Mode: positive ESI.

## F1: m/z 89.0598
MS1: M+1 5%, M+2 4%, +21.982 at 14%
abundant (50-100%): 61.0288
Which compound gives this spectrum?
[M+H]+ of C4H8O2; a weak lead is Ethyl acetate, CCOC(C)=O or something close to it. (p = 0.51). Retention 3.0 min. Energy setting: 35.
Ranked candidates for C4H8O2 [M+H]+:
- Ethyl acetate, CCOC(C)=O, p=0.48
- none of these, p=0.52
Peak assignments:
- 61.0288 C2H5O2+ (loss of C2H4)

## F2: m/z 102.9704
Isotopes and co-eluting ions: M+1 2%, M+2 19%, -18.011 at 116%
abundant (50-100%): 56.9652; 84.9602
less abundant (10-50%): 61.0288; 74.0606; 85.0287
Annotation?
Reads as inorganic or metal-containing ion. This scan alone may not settle the call. (p = 0.78). Retention 3.0 min. Energy setting: 35.

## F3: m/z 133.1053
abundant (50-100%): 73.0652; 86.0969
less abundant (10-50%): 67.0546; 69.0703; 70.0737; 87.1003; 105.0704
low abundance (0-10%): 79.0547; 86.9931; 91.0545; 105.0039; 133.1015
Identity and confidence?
Ion C6H14NO2+, likely [M+H]+ of C6H13NO2; structure open. Class: Carboxylic acids and derivatives. The selected precursor is its M+1 isotope peak. (p = 0.71) The spectrum may be mixed. Retention 3.0 min. Energy setting: 35.

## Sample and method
Sample origin: Vibrio cholerae
Mass spectrometer: Thermo Fusion Orbitrap
Material: bacterial cells
Genotype: wild type
Strain: N16961 background
Method: rp pos
Sample: sample source: Bacterial origin
Dataset: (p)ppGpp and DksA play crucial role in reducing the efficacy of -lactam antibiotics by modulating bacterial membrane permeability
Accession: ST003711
